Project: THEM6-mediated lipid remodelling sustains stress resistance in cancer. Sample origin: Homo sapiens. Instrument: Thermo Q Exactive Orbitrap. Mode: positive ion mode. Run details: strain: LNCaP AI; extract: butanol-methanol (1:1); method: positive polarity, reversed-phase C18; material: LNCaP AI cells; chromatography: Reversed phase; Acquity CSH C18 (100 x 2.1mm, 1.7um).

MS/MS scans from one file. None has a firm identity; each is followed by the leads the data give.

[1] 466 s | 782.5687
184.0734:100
Likely the lipid PC 36:4 (C44H80NO8P, [M+H]+).
Annotated peaks: 184.0734 C5H15NO4P+

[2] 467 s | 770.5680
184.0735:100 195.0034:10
Tentative composition C43H81NO8P+.
Annotated peaks: 184.0735 C5H15NO4P+

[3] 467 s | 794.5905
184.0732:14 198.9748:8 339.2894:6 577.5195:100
Tentative composition C42H85NO10P+.
Annotated peaks: 184.0732 C5H15NO4P+; 339.2894 C21H39O3+; 577.5195 C37H69O4+

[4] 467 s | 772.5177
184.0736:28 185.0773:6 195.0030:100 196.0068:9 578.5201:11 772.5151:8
Tentative composition C40H77NaO10P+.

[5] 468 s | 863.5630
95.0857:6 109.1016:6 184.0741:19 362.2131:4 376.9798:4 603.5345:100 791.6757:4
Likely the lipid PI 36:2 (C45H83O13P, [M+H]+).
Annotated peaks: 95.0857 C7H11+; 109.1016 C8H13+; 184.0741 C9H12O4+•; 603.5345 C39H71O4+

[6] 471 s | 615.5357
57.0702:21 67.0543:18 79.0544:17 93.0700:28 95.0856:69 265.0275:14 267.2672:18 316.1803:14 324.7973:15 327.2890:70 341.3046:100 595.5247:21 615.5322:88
Tentative formulas, best first: C40H71O4+ 0.88. The first would be C40H70O4 as [M+H]+. If C40H71O4+: peaks explained: 341.3046 C21H41O3+, 327.2890 C20H39O3+, 95.0856 C7H11+, 93.0700 C7H9+, 79.0544 C6H7+, 67.0543 C5H7+, 57.0702 C4H9+. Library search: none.

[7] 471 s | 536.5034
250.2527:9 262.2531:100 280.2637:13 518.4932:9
A weak lead: Cer 34:2;O2, C34H65NO3, [M+H]+.
Annotated peaks: 250.2527 C17H32N+; 262.2531 C18H32N+; 280.2637 C18H34NO+; 518.4932 C34H64NO2+

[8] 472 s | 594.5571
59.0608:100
Low-mass fragments fit 59.0608 C2H7N2+. Tentative formulas, best first: C36H72N3O3+ 0.14. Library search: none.

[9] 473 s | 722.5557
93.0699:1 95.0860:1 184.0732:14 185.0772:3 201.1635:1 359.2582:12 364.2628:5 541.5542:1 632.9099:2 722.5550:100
Low-mass fragments fit 95.0860 C7H11+, 93.0699 C7H9+. No confident formula. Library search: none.

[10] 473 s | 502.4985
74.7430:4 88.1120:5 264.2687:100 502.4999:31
Tentative composition C34H64NO+.
Annotated peaks: 88.1120 C5H14N+; 264.2687 C18H34N+; 502.4999 C34H64NO+ (precursor)

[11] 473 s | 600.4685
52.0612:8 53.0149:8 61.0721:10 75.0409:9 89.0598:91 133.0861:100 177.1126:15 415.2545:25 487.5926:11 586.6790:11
[M+NH4]+ of C30H62O10; probably Polidocanol, CCCCCCCCCCCCOCCOCCOCCOCCOCCOCCOCCOCCOCCO or a near isomer.
Candidates for C30H62O10 [M+NH4]+, with the chance of each: Polidocanol, CCCCCCCCCCCCOCCOCCOCCOCCOCCOCCOCCOCCOCCO 70%; something else 30%
Annotated peaks: 89.0598 C4H9O2+; 133.0861 C6H13O3+; 177.1126 C8H17O4+; 415.2545 C18H39O10+

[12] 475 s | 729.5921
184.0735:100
Lipid SM 36:2;O2 (C41H81N2O6P, [M+H]+); chains and positions are not fixed.
Annotated peaks: 184.0735 C5H15NO4P+

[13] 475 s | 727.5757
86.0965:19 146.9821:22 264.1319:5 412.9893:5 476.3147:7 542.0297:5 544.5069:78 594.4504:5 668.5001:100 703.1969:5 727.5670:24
C39H81N2NaO6P+; most likely C39H81N2O6P as [M+Na]+. No structure assigned.
Annotated peaks: 86.0965 C5H12N+; 146.9821 C2H5NaO4P+; 476.3147 C24H47NO6P+; 668.5001 C36H72NNaO6P+; 727.5670 C39H81N2NaO6P+ (precursor)

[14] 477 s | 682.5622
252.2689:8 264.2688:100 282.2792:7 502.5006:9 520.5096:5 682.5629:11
Likely the lipid HexCer 34:1;O2 (C40H77NO8, [M+H-H2O]+).
Annotated peaks: 252.2689 C17H34N+; 264.2688 C18H34N+; 282.2792 C18H36NO+; 502.5006 C34H64NO+; 520.5096 C34H66NO2+; 682.5629 C40H76NO7+ (precursor)

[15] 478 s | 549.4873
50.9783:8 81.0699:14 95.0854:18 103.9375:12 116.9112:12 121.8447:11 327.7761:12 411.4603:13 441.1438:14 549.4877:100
Tentative composition C35H65O4+.

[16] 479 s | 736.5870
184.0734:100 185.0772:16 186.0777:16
A weak lead: PC O-32:0;O, C40H82NO8P, [M+H]+.
Annotated peaks: 184.0734 C5H15NO4P+

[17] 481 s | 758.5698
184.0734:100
C42H81NO8P+; most likely C42H80NO8P as [M+H]+. No structure assigned. Likely class: Glycerophospholipids.
Annotated peaks: 184.0734 C5H15NO4P+

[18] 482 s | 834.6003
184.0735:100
Likely the lipid PC 40:6 (C48H84NO8P, [M+H]+).
Annotated peaks: 184.0735 C5H15NO4P+

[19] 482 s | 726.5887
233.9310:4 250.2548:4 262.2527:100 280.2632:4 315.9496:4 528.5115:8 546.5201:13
A weak lead: HexCer 36:2;O2, C42H79NO8, [M+H]+. Another ion of the same compound would help confirm this.
Annotated peaks: 262.2527 C18H32N+; 280.2632 C18H34NO+

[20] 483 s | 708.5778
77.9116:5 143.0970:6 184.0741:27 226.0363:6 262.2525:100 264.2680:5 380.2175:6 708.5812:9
A weak lead: HexCer 36:2;O2, C42H79NO8, [M+H-H2O]+.
Annotated peaks: 184.0741 C9H12O4+•; 262.2525 C18H32N+; 264.2680 C18H34N+; 708.5812 C42H78NO7+ (precursor)

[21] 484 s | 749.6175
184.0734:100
Likely the lipid SM 36:0;O3 (C41H85N2O7P, [M+H]+).
Annotated peaks: 184.0734 C5H15NO4P+

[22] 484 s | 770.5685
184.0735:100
Tentative composition C43H81NO8P+.
Annotated peaks: 184.0735 C5H15NO4P+

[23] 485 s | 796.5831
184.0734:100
Tentative composition C45H83NO8P+.
Annotated peaks: 184.0734 C5H15NO4P+

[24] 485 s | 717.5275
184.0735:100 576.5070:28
Composition C39H75NO8P+; not identified further. What was isolated is the M+1 isotope of that ion.

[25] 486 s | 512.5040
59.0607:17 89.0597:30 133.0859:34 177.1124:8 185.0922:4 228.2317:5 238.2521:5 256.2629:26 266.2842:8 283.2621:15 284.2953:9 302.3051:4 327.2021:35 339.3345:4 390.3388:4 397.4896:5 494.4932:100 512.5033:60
C32H66NO3+; most likely C32H65NO3 as [M+H]+. No structure assigned. Likely class: Sphingolipids.
Annotated peaks: 228.2317 C14H30NO+; 238.2521 C16H32N+; 256.2629 C16H34NO+; 266.2842 C18H36N+; 283.2621 C18H35O2+; 284.2953 C18H38NO+; 302.3051 C18H40NO2+; 494.4932 C32H64NO2+; 512.5033 C32H66NO3+ (precursor)
